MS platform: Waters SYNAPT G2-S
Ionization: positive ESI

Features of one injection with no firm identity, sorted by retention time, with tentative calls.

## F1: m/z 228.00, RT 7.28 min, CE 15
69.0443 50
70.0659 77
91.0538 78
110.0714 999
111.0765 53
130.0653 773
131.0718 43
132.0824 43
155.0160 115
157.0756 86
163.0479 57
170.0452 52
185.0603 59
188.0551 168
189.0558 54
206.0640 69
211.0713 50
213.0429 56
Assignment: Unassigned.

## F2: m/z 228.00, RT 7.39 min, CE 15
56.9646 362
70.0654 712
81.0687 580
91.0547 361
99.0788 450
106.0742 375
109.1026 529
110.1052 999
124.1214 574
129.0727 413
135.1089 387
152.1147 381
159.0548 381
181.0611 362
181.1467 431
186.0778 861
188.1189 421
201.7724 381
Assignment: No annotation.

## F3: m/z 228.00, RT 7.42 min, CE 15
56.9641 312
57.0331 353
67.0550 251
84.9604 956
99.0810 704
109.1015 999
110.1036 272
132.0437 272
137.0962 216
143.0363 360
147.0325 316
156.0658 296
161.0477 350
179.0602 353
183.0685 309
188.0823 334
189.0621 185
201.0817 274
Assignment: Unassigned.

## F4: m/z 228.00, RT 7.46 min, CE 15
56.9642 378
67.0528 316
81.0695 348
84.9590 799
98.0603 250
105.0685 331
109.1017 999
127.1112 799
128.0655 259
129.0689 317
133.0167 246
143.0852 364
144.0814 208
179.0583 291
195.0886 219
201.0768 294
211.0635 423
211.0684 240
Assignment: Unknown.

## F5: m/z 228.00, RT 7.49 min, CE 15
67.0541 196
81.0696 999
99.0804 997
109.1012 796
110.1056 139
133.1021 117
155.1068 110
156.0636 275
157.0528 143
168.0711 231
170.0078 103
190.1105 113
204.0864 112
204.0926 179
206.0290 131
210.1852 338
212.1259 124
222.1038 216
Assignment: Low-mass fragments fit 170.0078 C6H4NO5+.

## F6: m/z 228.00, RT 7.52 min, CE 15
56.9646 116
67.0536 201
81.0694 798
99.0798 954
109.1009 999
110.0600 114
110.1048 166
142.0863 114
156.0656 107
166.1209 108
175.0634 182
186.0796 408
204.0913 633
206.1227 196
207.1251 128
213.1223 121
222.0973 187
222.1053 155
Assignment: No confident match or formula.

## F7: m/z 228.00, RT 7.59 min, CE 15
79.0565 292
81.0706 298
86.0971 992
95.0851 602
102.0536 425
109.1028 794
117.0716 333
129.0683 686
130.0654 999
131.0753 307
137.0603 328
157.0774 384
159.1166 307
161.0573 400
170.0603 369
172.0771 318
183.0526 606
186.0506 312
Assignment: Unassigned.

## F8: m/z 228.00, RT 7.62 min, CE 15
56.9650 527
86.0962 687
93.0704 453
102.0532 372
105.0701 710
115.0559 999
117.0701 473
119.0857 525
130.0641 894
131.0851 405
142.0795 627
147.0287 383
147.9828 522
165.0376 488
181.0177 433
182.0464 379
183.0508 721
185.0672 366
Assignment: Unassigned.

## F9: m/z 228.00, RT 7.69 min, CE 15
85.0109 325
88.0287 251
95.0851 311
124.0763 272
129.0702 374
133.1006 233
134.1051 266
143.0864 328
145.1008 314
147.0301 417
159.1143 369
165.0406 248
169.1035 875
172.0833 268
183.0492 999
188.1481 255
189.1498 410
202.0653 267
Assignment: No confident match or formula.

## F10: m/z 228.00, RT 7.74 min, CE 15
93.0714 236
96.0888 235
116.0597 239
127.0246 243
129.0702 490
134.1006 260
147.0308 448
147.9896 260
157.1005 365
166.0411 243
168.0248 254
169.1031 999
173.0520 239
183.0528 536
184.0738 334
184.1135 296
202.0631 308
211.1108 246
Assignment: Unassigned.

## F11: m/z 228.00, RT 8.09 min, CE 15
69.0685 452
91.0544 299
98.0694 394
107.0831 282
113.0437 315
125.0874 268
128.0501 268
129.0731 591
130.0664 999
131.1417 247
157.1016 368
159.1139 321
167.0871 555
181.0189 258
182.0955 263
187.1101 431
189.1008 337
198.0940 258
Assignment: Not annotated.

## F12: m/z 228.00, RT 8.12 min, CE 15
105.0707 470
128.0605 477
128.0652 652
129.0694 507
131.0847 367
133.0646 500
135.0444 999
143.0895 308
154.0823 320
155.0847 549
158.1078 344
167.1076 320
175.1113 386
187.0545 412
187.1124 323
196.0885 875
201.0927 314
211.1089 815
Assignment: Unassigned.

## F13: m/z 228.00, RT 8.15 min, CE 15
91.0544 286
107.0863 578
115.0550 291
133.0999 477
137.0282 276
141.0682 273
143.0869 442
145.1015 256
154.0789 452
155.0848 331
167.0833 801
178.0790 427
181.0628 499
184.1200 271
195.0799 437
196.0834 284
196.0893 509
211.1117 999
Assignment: Not annotated.

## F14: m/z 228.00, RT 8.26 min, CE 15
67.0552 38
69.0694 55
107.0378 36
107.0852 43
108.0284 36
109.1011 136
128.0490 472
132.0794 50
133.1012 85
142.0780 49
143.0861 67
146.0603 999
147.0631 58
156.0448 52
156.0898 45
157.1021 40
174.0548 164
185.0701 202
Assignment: Not annotated.

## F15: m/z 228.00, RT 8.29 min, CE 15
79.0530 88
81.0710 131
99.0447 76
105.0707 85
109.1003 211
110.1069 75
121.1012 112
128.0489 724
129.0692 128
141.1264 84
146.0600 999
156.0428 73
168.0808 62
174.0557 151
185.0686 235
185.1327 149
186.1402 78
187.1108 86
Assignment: No annotation.

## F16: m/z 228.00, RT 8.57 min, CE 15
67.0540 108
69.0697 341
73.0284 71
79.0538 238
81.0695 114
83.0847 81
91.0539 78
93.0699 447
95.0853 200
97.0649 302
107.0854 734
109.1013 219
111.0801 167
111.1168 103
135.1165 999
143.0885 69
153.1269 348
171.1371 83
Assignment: Unknown.

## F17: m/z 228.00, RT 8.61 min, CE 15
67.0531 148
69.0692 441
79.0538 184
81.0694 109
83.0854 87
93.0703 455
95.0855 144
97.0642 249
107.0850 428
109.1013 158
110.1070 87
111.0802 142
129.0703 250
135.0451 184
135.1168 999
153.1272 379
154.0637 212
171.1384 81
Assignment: No confident match or formula.

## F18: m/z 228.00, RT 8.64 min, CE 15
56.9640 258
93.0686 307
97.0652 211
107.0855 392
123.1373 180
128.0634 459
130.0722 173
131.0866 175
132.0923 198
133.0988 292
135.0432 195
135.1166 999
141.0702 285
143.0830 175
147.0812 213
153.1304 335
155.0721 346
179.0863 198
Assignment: Unknown.

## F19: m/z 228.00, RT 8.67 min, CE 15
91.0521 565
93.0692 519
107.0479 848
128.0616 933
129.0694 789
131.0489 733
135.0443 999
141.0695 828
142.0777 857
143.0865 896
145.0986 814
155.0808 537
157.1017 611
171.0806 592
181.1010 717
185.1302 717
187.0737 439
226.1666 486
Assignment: Unknown.

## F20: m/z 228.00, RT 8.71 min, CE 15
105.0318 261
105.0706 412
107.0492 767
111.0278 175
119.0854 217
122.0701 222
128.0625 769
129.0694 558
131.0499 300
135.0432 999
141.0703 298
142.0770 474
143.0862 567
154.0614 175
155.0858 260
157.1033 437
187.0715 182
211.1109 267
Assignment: Unassigned.

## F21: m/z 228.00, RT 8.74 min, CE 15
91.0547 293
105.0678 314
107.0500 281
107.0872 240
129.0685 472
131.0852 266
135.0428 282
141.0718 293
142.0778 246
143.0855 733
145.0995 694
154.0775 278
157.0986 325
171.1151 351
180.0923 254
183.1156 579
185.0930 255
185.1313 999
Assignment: Unknown.

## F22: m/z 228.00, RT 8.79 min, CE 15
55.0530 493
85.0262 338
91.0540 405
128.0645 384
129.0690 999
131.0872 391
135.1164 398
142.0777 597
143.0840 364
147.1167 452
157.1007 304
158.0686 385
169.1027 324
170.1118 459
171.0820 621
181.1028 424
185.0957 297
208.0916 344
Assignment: No annotation.

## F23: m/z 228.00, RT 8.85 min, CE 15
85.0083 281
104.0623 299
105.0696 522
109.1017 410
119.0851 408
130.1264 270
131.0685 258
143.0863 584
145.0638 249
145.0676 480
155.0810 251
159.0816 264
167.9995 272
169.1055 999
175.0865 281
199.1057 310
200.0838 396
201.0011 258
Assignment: No annotation.

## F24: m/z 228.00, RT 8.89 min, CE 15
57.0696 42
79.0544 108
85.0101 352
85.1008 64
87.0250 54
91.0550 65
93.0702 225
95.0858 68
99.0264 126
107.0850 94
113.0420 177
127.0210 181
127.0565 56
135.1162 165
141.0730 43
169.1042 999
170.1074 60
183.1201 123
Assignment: Unassigned.

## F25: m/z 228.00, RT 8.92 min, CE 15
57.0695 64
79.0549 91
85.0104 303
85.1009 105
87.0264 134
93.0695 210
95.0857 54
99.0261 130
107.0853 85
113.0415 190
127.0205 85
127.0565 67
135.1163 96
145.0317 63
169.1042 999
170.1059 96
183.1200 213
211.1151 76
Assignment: Unassigned.
